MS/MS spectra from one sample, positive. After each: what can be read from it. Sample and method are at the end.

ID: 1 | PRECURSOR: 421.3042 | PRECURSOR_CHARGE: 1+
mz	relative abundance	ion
67.055	2	C5H7+
69.070	2	C5H9+
81.070	3	C6H9+
93.070	2	C7H9+
95.086	3	C7H11+
107.085	2	C8H11+
109.101	3	C8H13+
114.091	1	C6H12NO+
119.085	2	C9H11+
121.101	2	C9H13+
123.056	8	C6H7N2O+
124.039	11	C6H6NO2+
133.101	2	C10H13+
145.102	2	C11H13+
147.117	2	C11H15+
159.116	1	C12H15+
277.217	2	C18H29O2+
295.227	2	C18H31O3+
351.232	1
369.242	2
403.295	2	C22H40N2NaO3+ (H2O lost)
421.304	100	precursor
Call: Ion C22H42N2NaO4+, likely [M+Na]+ of C22H42N2O4; structure open. This ion alone may not settle the call. Confidence 0.86. It comes off at 235 s.

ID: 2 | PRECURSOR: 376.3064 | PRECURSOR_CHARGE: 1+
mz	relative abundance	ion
67.055	22	C5H7+
70.066	100
71.086	12	C5H11+
72.081	28
81.070	39	C6H9+
83.086	12	C6H11+
87.092	38
95.086	44	C7H11+
99.080	22	C6H11O+
107.086	35	C8H11+
109.065	19	C7H9O+
109.101	30	C8H13+
119.086	24	C9H11+
123.081	12	C8H11O+
133.101	22	C10H13+
135.117	20	C10H15+
149.133	13	C11H17+
245.190	12	C17H25O+
277.216	12	C18H29O2+ (C2H13NO3 lost)
291.195	21
330.242	25
359.269	41
Call: Tentative composition C20H42NO5+. Confidence 0.59. It comes off at 230 s.

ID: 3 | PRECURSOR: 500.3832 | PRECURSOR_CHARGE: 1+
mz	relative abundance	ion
57.034	6	C3H5O+
59.050	100	C3H7O+
81.070	2
95.086	2
99.080	2
115.075	4
117.091	37	C6H13O2+
118.086	3
118.095	2
121.101	2
175.133	15	C9H19O3+
233.175	4
447.348	2
Call: Likely PPG (8), CC(O)COC(C)COC(C)COC(C)COC(C)COC(C)COC(C)COC(C)CO (C24H50O9, [M+NH4]+). Class: Organooxygen compounds. Confidence 0.72. It comes off at 241 s.
Chance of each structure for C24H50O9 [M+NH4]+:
  PPG (8), CC(O)COC(C)COC(C)COC(C)COC(C)COC(C)COC(C)COC(C)CO, p=0.72
  CC(O)COC(C)COC(C)COC(C)COCC(C)OCC(C)OCC(C)OCC(C)O, p=0.06
  something else, p=0.22

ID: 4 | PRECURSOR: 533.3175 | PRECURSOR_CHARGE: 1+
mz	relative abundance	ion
95.085	4
140.068	11	C5H11NNaO2+
144.102	3
344.220	4
362.233	25
401.278	20	C22H38N2NaO3+
402.279	6
411.220	5
413.278	7
429.233	9
443.289	100
444.292	31
447.243	31
465.253	40
497.296	4
533.318	42	precursor
Call: Tentative composition C27H46N2NaO7+. This ion alone may not settle the call. Confidence 0.65. It comes off at 233 s.

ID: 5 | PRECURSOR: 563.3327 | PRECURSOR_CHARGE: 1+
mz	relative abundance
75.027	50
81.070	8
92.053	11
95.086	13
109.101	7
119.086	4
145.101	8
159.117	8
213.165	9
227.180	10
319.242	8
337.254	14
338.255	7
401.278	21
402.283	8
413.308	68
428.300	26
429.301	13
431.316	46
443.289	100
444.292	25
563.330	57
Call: Neutral losses: C6H10O5 to 401.278. Fragments with one fitting formula: 159.117 C12H15+, 145.101 C11H13+, 109.101 C8H13+, 95.086 C7H11+, 81.070 C6H9+. It comes off at 232 s.

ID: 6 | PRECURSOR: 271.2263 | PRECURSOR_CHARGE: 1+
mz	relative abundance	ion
55.055	39	C4H7+
57.070	20	C4H9+
67.055	35	C5H7+
69.070	100	C5H9+
81.070	74	C6H9+
83.086	73	C6H11+
93.070	28	C7H9+
95.086	81	C7H11+
97.101	94	C7H13+
107.086	25	C8H11+
109.101	42	C8H13+
111.117	37	C8H15+
119.086	25	C9H11+
121.101	61	C9H13+
123.117	21	C9H15+
133.101	36	C10H13+
135.117	54	C10H15+
147.117	31	C11H15+
161.133	30
217.195	58	C16H25+ (3 H2O lost)
235.206	42	C16H27O+ (2 H2O lost)
253.216	24	C16H29O2+ (H2O lost)
Call: The ion is C16H31O3+. Class: Fatty Acyls. Confidence 1.00. It comes off at 237 s.

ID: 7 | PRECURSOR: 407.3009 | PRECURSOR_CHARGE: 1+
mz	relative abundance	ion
67.055	29	C5H7+
71.086	12	C5H11+
81.070	45	C6H9+
93.070	16	C7H9+
95.086	53	C7H11+
99.081	14	C6H11O+
107.086	19	C8H11+
109.101	30	C8H13+
121.101	13	C9H13+
123.117	20	C9H15+
133.101	15	C10H13+
135.117	13	C10H15+
137.096	13	C9H13O+
137.133	16	C10H17+
147.117	14	C11H15+
193.122	15	C12H17O2+
261.221	16	C18H29O+
279.232	100	C18H31O2+
280.235	23
297.243	19	C18H33O3+
353.247	18
355.263	17
Call: Ion C21H43O7+, likely [M+H]+ of C21H42O7; structure open. A better scan would help confirm this. Confidence 0.71. It comes off at 232 s.

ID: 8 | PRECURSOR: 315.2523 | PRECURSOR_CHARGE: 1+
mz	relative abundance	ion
67.055	46	C5H7+
69.070	15	C5H9+
81.070	70	C6H9+
83.086	11	C6H11+
85.101	20	C6H13+
93.070	12	C7H9+
95.086	63	C7H11+
107.086	11	C8H11+
109.101	33	C8H13+
113.096	26	C7H13O+
121.101	14	C9H13+
123.117	26	C9H15+
133.101	16	C10H13+
135.117	14	C10H15+
137.133	19	C10H17+
149.060	53
149.133	20	C11H17+
173.132	12	C13H17+
243.210	11	C18H27+ (H8O4 lost)
261.221	19	C18H29O+ (3 H2O lost)
279.232	100	C18H31O2+ (2 H2O lost)
280.235	23
Call: A weak lead: FA 18:1;O2, C18H34O4, [M+H]+. Confidence 0.52. It comes off at 240 s.

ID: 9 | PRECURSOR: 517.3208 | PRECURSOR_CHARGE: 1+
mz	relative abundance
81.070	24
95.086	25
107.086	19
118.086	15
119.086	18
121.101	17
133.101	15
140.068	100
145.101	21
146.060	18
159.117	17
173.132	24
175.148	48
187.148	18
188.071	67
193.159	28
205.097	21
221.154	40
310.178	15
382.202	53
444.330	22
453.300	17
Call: Fragments with one fitting formula: 173.132 C13H17+, 159.117 C12H15+, 145.101 C11H13+, 133.101 C10H13+, 121.101 C9H13+, 119.086 C9H11+, 118.086 C5H12NO2+, 107.086 C8H11+, 95.086 C7H11+, 81.070 C6H9+. It comes off at 236 s.

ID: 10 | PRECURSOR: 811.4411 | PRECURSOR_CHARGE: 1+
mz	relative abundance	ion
85.029	25	C4H5O2+
95.086	44	C7H11+
97.029	19	C5H5O2+
107.086	21	C8H11+
109.101	21	C8H13+
121.101	17	C9H13+
135.117	25	C10H15+
141.018	100	C6H5O4+
147.117	18	C11H15+
149.133	21	C11H17+
159.029	18	C6H7O5+
163.060	21	C6H11O5+
173.133	18	C13H17+
175.148	17	C13H19+
189.164	24	C14H21+
201.164	17	C15H21+
261.185	24	C17H25O2+
417.272	45
419.333	19	C30H43O+
437.342	72	C30H45O2+
438.344	20
455.352	42	C30H47O3+
Call: Tentatively Spinasaponin B, CC1(C)CCC2(C(=O)O)CCC3(C)C(=CCC4C5(C)CCC(OC6OC(C(=O)O)C(O)C(OC7OC(CO)C(O)C(O)C7O)C6O)C(C)(CO)C5CCC43C)C2C1 or a related isomer (C42H66O15, [M+H]+). A better scan would help confirm this. Confidence 0.60. It comes off at 233 s.

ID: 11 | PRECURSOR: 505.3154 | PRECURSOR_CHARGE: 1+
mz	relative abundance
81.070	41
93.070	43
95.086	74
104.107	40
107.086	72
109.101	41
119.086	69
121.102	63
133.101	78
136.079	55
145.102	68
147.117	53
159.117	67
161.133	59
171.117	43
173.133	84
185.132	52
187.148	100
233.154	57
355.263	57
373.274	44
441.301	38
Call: Neutral losses: CH2O2 + H2O to 441.301, C5H8O4 to 373.274. Fragments with one fitting formula: 173.133 C13H17+, 171.117 C13H15+, 161.133 C12H17+, 159.117 C12H15+, 147.117 C11H15+, 145.102 C11H13+, 133.101 C10H13+, 121.102 C9H13+, 119.086 C9H11+, 109.101 C8H13+, 107.086 C8H11+, 104.107 C5H14NO+, 95.086 C7H11+, 93.070 C7H9+, 81.070 C6H9+. It comes off at 235 s.

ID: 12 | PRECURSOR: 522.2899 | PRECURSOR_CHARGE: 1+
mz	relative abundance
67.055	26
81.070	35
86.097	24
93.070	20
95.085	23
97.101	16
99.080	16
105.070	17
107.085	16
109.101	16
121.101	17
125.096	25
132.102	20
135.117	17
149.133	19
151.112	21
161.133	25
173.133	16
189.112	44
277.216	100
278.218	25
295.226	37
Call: Candidate ion formulas, none certain: C24H44NO11+ 0.35. Fragments with one fitting formula: 173.133 C13H17+, 161.133 C12H17+, 149.133 C11H17+, 135.117 C10H15+, 121.101 C9H13+, 109.101 C8H13+, 107.085 C8H11+, 105.070 C8H9+, 97.101 C7H13+, 95.085 C7H11+, 93.070 C7H9+, 86.097 C5H12N+, 81.070 C6H9+, 67.055 C5H7+. It comes off at 229 s.

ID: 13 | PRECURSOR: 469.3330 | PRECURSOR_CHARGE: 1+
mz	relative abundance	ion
81.070	26	C6H9+
93.070	22	C7H9+
95.086	35	C7H11+
105.070	19	C8H9+
107.086	23	C8H11+
109.101	18	C8H13+
119.086	21	C9H11+
121.101	22	C9H13+
133.101	19	C10H13+
135.117	16	C10H15+
140.068	100
145.102	22	C11H13+
147.117	23	C11H15+
159.117	29	C12H15+
161.133	23	C12H17+
171.117	15	C13H15+
173.133	24	C13H17+
175.148	22	C13H19+
185.133	13	C14H17+
187.148	18	C14H19+
199.149	21	C15H19+
217.160	13	C15H21O+
Call: The ion is C30H45O4+. Confidence 1.00. It comes off at 233 s.

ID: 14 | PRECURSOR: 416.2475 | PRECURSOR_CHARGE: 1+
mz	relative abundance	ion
70.066	7	C4H8N+
81.070	8	C6H9+
83.086	6	C6H11+
95.086	8	C7H11+
97.102	7	C7H13+
99.080	5	C6H11O+
107.086	9	C8H11+
109.101	6	C8H13+
121.101	7	C9H13+
125.096	8	C8H13O+
132.011	38	C4H6NO2S+
133.101	6	C10H13+
167.070	9	C9H11O3+
187.079	22	C9H15O2S+
189.112	9	C9H17O4+
216.105	12	C10H18NO2S+
230.121	100	C11H20NO2S+
231.124	13
277.216	5	C18H29O2+
302.142	32	C14H24NO4S+
303.145	6
416.249	25	precursor
Call: Tentative composition C21H38NO5S+. A better scan would help confirm this. Confidence 0.63. It comes off at 236 s.

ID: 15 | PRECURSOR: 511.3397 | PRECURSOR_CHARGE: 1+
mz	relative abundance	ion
67.055	11	C5H7+
70.066	14	C4H8N+
72.081	18	C4H10N+
81.034	9	C5H5O+
81.070	13	C6H9+
96.044	6	C5H6NO+
109.101	5	C8H13+
118.086	5	C5H12NO2+
147.080	7	C10H11O+
150.092	77	C9H12NO+
151.076	9	C9H11O2+
151.095	7
163.075	6	C10H11O2+
175.076	5	C11H11O2+
245.190	6	C17H25O+
344.259	15	C22H34NO2+
439.296	63	C27H39N2O3+ (H8O4 lost)
440.299	21
457.307	100	C27H41N2O4+ (3 H2O lost)
458.310	32
493.327	12	C27H45N2O6+ (H2O lost)
511.340	28	precursor
Call: Ion C27H47N2O7+, likely [M+H]+ of C27H46N2O7; structure open. A better scan would help confirm this. Confidence 0.72. It comes off at 233 s.

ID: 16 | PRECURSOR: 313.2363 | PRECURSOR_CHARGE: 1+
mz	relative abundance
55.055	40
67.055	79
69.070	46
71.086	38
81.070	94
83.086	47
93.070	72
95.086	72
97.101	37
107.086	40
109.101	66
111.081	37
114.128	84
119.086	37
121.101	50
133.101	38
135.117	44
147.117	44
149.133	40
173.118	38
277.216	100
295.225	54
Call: Neutral losses: H2O to 295.225, 2 H2O to 277.216. Fragments with one fitting formula: 149.133 C11H17+, 135.117 C10H15+, 121.101 C9H13+, 114.128 C7H16N+, 109.101 C8H13+, 107.086 C8H11+, 97.101 C7H13+, 95.086 C7H11+, 93.070 C7H9+, 83.086 C6H11+, 81.070 C6H9+, 71.086 C5H11+, 69.070 C5H9+, 67.055 C5H7+, 55.055 C4H7+. It comes off at 229 s.

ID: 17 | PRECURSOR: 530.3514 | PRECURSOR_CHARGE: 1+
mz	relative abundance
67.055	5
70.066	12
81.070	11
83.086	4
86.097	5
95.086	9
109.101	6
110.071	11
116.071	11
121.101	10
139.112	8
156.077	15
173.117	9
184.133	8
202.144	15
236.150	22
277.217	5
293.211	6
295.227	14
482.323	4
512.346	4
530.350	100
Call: Fragments with one fitting formula: 121.101 C9H13+, 116.071 C5H10NO2+, 109.101 C8H13+, 95.086 C7H11+, 86.097 C5H12N+, 83.086 C6H11+, 81.070 C6H9+, 70.066 C4H8N+, 67.055 C5H7+. It comes off at 228 s.

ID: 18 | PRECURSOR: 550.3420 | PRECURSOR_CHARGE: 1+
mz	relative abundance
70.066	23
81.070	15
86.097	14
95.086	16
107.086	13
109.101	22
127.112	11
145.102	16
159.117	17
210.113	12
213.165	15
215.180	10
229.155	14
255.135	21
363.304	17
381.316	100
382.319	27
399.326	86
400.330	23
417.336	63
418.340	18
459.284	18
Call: The ion is C27H52NO8S+. It comes off at 230 s.

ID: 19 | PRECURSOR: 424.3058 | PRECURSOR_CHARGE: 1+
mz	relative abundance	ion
95.086	7	C7H11+
145.101	6	C11H13+
199.148	6	C15H19+
209.133	6	C16H17+
227.143	8	C16H19O+
235.148	12
243.138	8
245.154	16
253.159	14
271.169	28
272.173	6
297.185	7
307.242	6	C23H31+
317.226	17
335.237	39	C24H31O+ (H11NO4 lost)
336.240	12
353.248	100	C24H33O2+ (H9NO3 lost)
354.251	28
371.258	38	C24H35O3+ (2 H2O + NH3 lost)
372.262	10
389.269	26	C24H37O4+ (H2O + NH3 lost)
390.272	8
Call: Tentatively 7-Ketodeoxycholic acid, CC(CCC(=O)O)C1CCC2C3C(=O)CC4CC(O)CCC4(C)C3CC(O)C12C (C24H38O5, [M+NH4]+). Class: Steroids and steroid derivatives. Confidence 0.66. It comes off at 241 s.
Chance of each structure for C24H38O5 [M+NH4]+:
  7-Ketodeoxycholic acid, CC(CCC(=O)O)C1CCC2C3C(=O)CC4CC(O)CCC4(C)C3CC(O)C12C, p=0.66
  something else, p=0.34

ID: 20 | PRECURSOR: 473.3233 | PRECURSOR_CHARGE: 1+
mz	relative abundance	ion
81.070	31	C6H9+
95.086	44	C7H11+
107.086	30	C8H11+
109.101	23	C8H13+
119.086	30	C9H11+
121.101	27	C9H13+
133.101	34	C10H13+
135.117	19	C10H15+
140.068	100
145.101	32	C11H13+
147.117	30	C11H15+
149.133	20	C11H17+
159.117	33	C12H15+
161.133	34	C12H17+
163.149	20	C12H19+
173.133	40	C13H17+
175.148	37	C13H19+
185.133	21	C14H17+
187.148	39	C14H19+
189.164	22	C14H21+
201.164	22	C15H21+
233.154	18	C15H21O2+
Call: Tentative composition C29H45O5+. Confidence 0.78. It comes off at 238 s.

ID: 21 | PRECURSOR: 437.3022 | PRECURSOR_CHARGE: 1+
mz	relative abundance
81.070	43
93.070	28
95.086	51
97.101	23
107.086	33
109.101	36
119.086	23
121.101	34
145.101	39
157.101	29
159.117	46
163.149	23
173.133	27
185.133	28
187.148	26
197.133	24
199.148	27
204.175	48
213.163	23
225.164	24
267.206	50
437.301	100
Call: Candidate ion formulas, none certain: C24H41N2O5+ 0.67. If right, neutral C24H40N2O5, [M+H]+. Assuming C24H41N2O5+: peaks explained: 267.206 C15H27N2O2+, 225.164 C17H21+, 213.163 C16H21+, 204.175 C14H22N+, 199.148 C15H19+, 197.133 C15H17+, 187.148 C14H19+, 185.133 C14H17+, 173.133 C13H17+, 163.149 C12H19+, 159.117 C12H15+, 157.101 C12H13+, 145.101 C11H13+, 121.101 C9H13+, 119.086 C9H11+, 109.101 C8H13+, 107.086 C8H11+, 97.101 C7H13+, 95.086 C7H11+, 93.070 C7H9+, 81.070 C6H9+. It comes off at 234 s.

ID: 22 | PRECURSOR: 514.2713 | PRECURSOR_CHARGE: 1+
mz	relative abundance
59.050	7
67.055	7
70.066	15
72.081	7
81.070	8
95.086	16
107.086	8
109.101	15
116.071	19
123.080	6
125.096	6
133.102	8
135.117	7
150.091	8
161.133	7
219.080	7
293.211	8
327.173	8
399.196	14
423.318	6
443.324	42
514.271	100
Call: Fragments with one fitting formula: 161.133 C12H17+, 135.117 C10H15+, 133.102 C10H13+, 116.071 C5H10NO2+, 109.101 C8H13+, 107.086 C8H11+, 95.086 C7H11+, 81.070 C6H9+, 72.081 C4H10N+, 70.066 C4H8N+, 67.055 C5H7+, 59.050 C3H7O+. It comes off at 238 s.

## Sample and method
Sample origin: Mus musculus
Instrument: Q Exactive
Material: feces
Strain: C57BL/6N
Method: C18 UHPLC, Q Exactive, positive mode
Data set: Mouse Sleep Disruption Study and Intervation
